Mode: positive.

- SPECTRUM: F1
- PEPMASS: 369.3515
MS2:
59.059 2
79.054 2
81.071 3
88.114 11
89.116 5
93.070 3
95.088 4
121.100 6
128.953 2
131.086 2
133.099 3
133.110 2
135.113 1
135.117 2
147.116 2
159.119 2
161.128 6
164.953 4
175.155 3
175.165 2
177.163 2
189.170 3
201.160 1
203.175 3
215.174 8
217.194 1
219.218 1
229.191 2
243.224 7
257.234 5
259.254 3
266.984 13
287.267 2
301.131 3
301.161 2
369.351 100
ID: Best ion formula, uncertain: C27H45+. A better scan would help confirm this. RT 526 s.

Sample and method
Sample origin: Homo sapiens
Sample: method: reversed-phase LC-MS QTOF positive mode; clinical group: Pre-diabetic; neuropathy: no neuropathy; material: plasma
Data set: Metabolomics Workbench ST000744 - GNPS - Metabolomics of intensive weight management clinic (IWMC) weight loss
